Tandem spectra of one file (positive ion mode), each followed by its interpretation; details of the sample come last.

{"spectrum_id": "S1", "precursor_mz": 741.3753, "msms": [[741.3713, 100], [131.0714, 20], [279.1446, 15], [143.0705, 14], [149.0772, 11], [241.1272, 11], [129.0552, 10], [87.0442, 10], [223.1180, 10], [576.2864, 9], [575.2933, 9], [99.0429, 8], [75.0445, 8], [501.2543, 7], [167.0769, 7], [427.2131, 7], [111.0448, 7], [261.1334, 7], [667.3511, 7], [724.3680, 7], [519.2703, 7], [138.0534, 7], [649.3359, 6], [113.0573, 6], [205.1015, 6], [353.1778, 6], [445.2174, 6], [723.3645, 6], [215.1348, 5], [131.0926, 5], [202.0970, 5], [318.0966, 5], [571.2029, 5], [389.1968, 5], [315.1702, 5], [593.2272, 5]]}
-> Neutral losses: H2O to 723.3645. Fragments with one fitting formula: 143.0705 C7H11O3+, 87.0442 C4H7O2+, 75.0445 C3H7O2+. Eluted at 135 s.

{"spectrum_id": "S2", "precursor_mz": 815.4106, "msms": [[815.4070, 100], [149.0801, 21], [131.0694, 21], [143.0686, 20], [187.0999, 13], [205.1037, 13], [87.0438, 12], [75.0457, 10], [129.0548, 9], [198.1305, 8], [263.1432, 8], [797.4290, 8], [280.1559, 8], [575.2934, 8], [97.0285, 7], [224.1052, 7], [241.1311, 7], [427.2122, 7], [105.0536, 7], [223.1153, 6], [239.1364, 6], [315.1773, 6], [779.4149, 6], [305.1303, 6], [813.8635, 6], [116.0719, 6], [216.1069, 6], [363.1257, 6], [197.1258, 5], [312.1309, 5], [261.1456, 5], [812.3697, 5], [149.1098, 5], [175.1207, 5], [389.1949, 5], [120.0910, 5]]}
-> Fragments with one fitting formula: 129.0548 C6H9O3+, 105.0536 C4H9O3+, 97.0285 C5H5O2+, 87.0438 C4H7O2+. Eluted at 136 s.

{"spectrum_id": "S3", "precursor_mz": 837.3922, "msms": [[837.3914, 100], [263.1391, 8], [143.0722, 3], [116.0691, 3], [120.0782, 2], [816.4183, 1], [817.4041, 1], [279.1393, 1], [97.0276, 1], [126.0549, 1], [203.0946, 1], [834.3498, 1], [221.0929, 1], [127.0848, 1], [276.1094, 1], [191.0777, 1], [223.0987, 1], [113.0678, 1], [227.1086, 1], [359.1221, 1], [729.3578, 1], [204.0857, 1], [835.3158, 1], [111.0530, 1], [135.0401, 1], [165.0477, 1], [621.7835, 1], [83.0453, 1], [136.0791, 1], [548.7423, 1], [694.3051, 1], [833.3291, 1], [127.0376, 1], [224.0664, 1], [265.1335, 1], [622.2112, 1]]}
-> Fragments with one fitting formula: 126.0549 C6H8NO2+, 116.0691 C5H10NO2+. Eluted at 135 s.

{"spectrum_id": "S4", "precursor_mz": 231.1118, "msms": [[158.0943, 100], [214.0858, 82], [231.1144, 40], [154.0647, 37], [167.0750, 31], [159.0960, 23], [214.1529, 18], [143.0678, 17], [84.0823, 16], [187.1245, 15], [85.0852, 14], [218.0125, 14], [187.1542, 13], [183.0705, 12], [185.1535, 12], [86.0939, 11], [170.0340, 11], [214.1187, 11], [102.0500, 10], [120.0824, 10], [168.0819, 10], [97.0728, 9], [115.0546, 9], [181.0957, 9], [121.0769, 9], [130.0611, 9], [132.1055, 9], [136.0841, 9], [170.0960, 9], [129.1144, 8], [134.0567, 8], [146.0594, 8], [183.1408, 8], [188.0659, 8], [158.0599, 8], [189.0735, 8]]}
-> Ion C13H15N2O2+, likely [M+H]+ of C13H14N2O2; structure open. Much of the strong signal is not assigned to this ion. Eluted at 134 s.

{"spectrum_id": "S5", "precursor_mz": 158.1168, "msms": [[158.1174, 100, "precursor"], [86.0958, 36, "C5H12N+ loss of C3H4O2"], [97.0637, 17, "C6H9O+ loss of C2H7NO"], [97.1017, 9, "C7H13+ loss of CH3NO2"], [146.0698, 4], [112.1140, 2], [98.9129, 2]]}
-> Composition C8H16NO2+; not identified further. A better scan would help confirm this. Eluted at 126 s.

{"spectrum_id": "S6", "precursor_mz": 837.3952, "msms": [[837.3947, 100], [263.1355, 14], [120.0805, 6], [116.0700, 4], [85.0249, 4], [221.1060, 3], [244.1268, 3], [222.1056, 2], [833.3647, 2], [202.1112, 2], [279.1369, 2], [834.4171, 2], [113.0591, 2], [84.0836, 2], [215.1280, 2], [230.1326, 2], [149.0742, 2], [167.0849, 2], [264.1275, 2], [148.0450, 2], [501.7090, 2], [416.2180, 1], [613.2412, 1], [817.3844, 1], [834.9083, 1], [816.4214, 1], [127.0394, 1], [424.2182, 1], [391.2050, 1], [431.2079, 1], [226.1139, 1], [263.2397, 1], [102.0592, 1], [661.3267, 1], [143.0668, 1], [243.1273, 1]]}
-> Neutral losses: HF to 817.3844. Fragments with one fitting formula: 127.0394 C6H7O3+, 120.0805 C8H10N+, 116.0700 C5H10NO2+. Possible markers: 120.0805 (phenylalanine immonium). Eluted at 137 s.

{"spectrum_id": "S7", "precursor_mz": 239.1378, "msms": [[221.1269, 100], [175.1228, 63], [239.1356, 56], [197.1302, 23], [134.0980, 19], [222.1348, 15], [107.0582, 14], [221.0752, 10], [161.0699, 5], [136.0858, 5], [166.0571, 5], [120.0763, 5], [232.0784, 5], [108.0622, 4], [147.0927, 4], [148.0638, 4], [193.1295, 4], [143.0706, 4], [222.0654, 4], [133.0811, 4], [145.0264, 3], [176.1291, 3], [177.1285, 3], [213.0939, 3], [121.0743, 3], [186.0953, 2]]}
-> Tentative formulas, best first: C12H19N2O3+ (46% of fragment height). Top candidate: [M+H]+ of C12H18N2O3. Under C12H19N2O3+: fragment formulas: 221.1269 C12H17N2O2+, 175.1228 C11H15N2+, 161.0699 C9H9N2O+. Neutral losses: H2O to 221.1269, CH2O2 + H2O to 175.1228. Eluted at 134 s.

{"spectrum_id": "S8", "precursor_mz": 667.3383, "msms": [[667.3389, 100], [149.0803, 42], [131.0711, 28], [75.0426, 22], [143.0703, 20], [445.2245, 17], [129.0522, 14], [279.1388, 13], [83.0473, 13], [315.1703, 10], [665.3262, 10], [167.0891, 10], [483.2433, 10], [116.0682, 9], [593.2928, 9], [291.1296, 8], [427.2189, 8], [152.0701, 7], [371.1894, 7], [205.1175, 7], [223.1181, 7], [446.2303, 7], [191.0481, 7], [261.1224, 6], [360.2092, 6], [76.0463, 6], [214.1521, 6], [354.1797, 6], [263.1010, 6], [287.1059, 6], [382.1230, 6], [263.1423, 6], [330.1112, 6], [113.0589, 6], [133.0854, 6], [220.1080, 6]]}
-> Fragments with one fitting formula: 143.0703 C7H11O3+. Eluted at 130 s.

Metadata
Sample origin: Homo sapiens
MS platform: maXis
Material: feces
Method: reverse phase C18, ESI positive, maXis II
Extract: methanol-water (1:1)
Clinical group: healthy
Study: twin study
